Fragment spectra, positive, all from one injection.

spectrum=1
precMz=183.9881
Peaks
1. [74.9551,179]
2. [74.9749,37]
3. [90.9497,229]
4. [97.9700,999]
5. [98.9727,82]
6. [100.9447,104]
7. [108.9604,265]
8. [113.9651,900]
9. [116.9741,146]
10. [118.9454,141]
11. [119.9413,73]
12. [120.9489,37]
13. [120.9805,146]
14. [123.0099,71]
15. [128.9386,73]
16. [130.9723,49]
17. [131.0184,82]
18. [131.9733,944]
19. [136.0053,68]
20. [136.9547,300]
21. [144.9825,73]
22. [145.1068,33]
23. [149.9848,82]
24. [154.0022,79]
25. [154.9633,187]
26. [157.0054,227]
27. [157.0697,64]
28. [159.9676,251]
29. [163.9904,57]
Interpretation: Reads as inorganic or metal-containing ion. Elutes at 0.2 min.

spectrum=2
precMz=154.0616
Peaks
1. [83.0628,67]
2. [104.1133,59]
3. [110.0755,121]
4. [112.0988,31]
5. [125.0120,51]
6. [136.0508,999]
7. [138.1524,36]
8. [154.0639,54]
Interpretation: Likely formula C6H7N3O2 ([M+H]+, ion C6H8N3O2+). This scan alone may not settle the call. Elutes at 0.3 min.
Assigned peaks: 154.0639 = C6H8N3O2+ precursor; 136.0508 = C6H6N3O+ loss of H2O

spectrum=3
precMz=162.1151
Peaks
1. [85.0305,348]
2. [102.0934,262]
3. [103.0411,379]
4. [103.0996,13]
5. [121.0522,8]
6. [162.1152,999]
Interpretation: Low-mass fragments fit 102.0934 C5H12NO+. Formula: undetermined. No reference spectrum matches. Elutes at 0.3 min.

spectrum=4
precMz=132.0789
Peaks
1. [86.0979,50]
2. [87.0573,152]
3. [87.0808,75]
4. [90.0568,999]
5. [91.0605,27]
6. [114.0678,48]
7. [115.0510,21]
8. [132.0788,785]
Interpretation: Losses from the precursor: CH3NO to 87.0573. Low-mass fragments fit 90.0568 C3H8NO2+, 87.0573 C3H7N2O+. Formula: undetermined. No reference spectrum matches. Elutes at 0.3 min.

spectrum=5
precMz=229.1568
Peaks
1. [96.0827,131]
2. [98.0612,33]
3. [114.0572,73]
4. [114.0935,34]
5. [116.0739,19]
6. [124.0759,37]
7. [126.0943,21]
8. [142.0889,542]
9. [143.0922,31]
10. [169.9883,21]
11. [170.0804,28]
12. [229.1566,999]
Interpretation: Tentatively Tmap, CC(C(=O)N1CCCC1C(=O)[O-])[N+](C)(C)C (C11H21N2O3, [M]+). Elutes at 0.3 min.
Possible structures (probability): Tmap, CC(C(=O)N1CCCC1C(=O)[O-])[N+](C)(C)C as [M]+ 0.69; C[N+](C)(C)CCC(=O)N1CCCC1C(=O)O as [M]+ (in silico) 0.03; none of these 0.28
Assigned peaks: 229.1566 = C11H21N2O3+ precursor; 142.0889 = C7H12NO2+ loss of C4H9NO; 124.0759 = C7H10NO+; 114.0935 = C6H12NO+; 114.0572 = C5H8NO2+; 98.0612 = C5H8NO+; 96.0827 = C6H10N+

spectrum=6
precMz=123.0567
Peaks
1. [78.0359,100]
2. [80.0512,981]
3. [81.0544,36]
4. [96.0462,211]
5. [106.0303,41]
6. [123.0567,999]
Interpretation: Losses from the precursor: HCN to 96.0462, HNCO to 80.0512, CH3NO to 78.0359. Low-mass fragments fit 96.0462 C5H6NO+, 80.0512 C5H6N+, 78.0359 C5H4N+. Formula: undetermined. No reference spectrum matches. Elutes at 0.4 min.

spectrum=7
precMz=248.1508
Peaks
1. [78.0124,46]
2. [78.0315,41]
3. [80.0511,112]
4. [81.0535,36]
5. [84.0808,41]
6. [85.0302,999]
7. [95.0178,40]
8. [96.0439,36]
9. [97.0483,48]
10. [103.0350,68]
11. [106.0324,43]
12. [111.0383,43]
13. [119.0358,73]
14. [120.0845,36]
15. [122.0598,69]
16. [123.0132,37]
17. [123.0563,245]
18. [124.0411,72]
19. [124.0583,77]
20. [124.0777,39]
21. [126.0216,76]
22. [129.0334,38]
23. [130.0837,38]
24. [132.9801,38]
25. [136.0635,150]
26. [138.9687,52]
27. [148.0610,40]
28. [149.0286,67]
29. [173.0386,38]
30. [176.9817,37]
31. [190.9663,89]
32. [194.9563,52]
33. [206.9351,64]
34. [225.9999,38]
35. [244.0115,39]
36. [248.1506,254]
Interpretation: Tentatively the lipid CAR 4:0;O (C11H21NO5, [M+H]+). This scan alone may not settle the call. Elutes at 0.5 min.
Assigned peaks: 248.1506 = C11H22NO5+ precursor; 148.0610 = C5H10NO4+; 124.0411 = C6H6NO2+; 119.0358 = C4H7O4+; 85.0302 = C4H5O2+; 84.0808 = C5H10N+; 80.0511 = C5H6N+

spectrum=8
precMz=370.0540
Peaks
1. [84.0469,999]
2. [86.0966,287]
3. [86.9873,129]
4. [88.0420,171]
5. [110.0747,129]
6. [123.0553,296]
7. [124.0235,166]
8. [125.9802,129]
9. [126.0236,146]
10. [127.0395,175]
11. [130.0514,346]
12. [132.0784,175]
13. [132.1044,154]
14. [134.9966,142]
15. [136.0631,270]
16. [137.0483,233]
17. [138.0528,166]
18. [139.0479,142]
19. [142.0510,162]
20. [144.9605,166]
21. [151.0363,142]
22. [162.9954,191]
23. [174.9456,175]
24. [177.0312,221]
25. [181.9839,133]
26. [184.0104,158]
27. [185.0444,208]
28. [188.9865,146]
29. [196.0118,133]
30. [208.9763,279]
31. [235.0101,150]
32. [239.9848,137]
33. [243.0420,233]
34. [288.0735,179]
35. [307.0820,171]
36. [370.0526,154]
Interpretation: Best ion formula, uncertain: C10H14N5NaO7P+. Another ion of the same compound would help confirm this. Elutes at 0.5 min.
Assigned peaks: 370.0526 = C10H14N5NaO7P+ precursor; 288.0735 = C10H11N5NaO4+ loss of H3O3P; 174.9456 = C4O6P+; 134.9966 = C2H4N2O3P+; 125.9802 = C2HNNaO4+; 86.0966 = C5H12N+

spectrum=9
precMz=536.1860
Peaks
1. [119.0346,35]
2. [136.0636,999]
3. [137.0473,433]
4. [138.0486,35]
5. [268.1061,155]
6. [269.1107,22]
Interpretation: Formula candidates: C17H35N3O14P+ (score 0.11, explains 100%). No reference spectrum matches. Elutes at 0.5 min.

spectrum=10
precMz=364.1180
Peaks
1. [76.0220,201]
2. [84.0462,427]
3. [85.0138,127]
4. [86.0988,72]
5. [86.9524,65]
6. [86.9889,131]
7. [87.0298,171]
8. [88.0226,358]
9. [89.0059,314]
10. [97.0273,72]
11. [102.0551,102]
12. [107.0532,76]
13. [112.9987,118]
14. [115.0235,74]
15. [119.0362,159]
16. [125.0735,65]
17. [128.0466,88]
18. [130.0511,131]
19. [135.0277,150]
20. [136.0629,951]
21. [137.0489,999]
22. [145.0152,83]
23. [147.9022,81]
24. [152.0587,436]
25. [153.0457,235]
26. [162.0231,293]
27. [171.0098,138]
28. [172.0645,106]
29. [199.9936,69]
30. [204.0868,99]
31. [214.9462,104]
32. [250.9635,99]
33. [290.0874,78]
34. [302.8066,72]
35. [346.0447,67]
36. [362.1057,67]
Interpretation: Low-mass fragments fit 130.0511 C5H8NO3+, 125.0735 C6H9N2O+, 102.0551 C4H8NO2+, 84.0462 C4H6NO+. Commonly read as 84.0462 (glutamate or glutamine fragment), though other structures fit. Formula candidates: C13H22N3O7S+ (score 0.10, explains 89%). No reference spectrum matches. Elutes at 0.6 min.

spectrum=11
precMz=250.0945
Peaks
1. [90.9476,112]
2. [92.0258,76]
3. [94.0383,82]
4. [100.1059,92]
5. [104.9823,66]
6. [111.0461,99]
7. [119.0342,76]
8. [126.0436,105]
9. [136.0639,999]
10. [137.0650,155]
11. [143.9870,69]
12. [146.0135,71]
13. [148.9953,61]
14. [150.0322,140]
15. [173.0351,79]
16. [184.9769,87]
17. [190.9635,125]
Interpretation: Likely formula C10H11N5O3 ([M+H]+, ion C10H12N5O3+). Elutes at 0.7 min.
Possible structures for C10H11N5O3 [M+H]+ (probability): Nc1ncnc2c1ncn2C1OC(CO)C2OC21 0.10; 2-(6-aminopurin-9-yl)-5-methylideneoxolane-3,4-diol, C=C1OC(n2cnc3c(N)ncnc32)C(O)C1O 0.09; 3-(6-aminopurin-9-yl)-2,5-dioxabicyclo[2.2.1]heptan-7-ol, Nc1ncnc2c1ncn2C1OC2COC1C2O 0.03; none of these 0.78
Assigned peaks: 150.0322 = C6H4N3O2+; 136.0639 = C5H6N5+; 111.0461 = C6H7O2+; 92.0258 = C4H2N3+

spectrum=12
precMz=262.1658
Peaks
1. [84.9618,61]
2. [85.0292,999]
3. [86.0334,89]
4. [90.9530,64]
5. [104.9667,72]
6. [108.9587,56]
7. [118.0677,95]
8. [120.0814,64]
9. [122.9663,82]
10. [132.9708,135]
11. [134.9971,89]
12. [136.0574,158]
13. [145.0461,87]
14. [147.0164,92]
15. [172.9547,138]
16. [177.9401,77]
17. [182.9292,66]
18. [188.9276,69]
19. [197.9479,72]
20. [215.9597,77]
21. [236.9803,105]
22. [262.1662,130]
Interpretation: Best ion formula, uncertain: C12H24NO5+. This scan alone may not settle the call. Elutes at 0.7 min.
Assigned peaks: 262.1662 = C12H24NO5+ precursor; 120.0814 = C8H10N+; 85.0292 = C4H5O2+

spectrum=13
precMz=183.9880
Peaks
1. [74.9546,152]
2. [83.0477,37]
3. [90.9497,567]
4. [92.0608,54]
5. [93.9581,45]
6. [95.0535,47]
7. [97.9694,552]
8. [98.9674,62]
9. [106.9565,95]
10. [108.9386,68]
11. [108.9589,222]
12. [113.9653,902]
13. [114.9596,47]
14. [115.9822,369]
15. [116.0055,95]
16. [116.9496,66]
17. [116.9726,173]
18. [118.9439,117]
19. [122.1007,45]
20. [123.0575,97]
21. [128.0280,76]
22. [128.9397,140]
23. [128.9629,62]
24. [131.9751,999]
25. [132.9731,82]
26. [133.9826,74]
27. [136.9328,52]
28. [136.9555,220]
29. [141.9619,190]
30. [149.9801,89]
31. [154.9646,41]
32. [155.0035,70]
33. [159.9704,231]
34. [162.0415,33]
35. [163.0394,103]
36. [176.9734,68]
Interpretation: Reads as inorganic or metal-containing ion. Elutes at 0.8 min.

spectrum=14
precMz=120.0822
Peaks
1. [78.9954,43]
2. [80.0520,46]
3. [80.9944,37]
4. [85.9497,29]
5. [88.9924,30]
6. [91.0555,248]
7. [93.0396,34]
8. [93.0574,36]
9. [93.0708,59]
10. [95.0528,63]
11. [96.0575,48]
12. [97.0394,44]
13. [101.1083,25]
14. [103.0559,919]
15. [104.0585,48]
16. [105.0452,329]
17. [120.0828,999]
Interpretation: Losses from the precursor: NH3 to 103.0559. Low-mass fragments fit 103.0559 C8H7+, 93.0708 C7H9+, 91.0555 C7H7+. Commonly read as 91.0555 (benzyl or tropylium), though other structures fit. Formula: undetermined. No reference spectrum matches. Elutes at 0.9 min.

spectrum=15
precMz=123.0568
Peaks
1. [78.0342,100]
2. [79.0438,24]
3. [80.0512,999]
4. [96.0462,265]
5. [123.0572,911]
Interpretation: Losses from the precursor: HCN to 96.0462, HNCO to 80.0512. Low-mass fragments fit 96.0462 C5H6NO+, 80.0512 C5H6N+. Formula: undetermined. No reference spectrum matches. Elutes at 0.9 min.

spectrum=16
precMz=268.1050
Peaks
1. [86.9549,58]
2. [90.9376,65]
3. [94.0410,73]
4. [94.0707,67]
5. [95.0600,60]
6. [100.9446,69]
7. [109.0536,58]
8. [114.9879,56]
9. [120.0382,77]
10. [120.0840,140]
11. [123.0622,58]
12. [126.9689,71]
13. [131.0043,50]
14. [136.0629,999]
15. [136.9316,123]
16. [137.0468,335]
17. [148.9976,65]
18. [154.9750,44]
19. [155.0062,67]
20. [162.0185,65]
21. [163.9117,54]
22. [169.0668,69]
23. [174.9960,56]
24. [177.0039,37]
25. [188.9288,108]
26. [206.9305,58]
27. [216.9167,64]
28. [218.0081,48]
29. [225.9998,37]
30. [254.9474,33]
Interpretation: [M+H]+ of C10H13N5O4; probably Adenosine, Nc1ncnc2c1ncn2C1OC(CO)C(O)C1O or a near isomer. Class: Purine nucleosides. Elutes at 0.9 min.
Possible structures for C10H13N5O4 [M+H]+ (probability): Adenosine, Nc1ncnc2c1ncn2C1OC(CO)C(O)C1O 0.12; 2-(6-aminopurin-9-yl)-5-methoxyoxolane-3,4-diol, COC1OC(n2cnc3c(N)ncnc32)C(O)C1O 0.05; none of these 0.83
Assigned peaks: 137.0468 = C5H5N4O+; 136.0629 = C5H6N5+; 95.0600 = C5H7N2+; 94.0410 = C4H4N3+

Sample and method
Sample origin: Mus musculus
Mass spectrometer: maXis
Preparation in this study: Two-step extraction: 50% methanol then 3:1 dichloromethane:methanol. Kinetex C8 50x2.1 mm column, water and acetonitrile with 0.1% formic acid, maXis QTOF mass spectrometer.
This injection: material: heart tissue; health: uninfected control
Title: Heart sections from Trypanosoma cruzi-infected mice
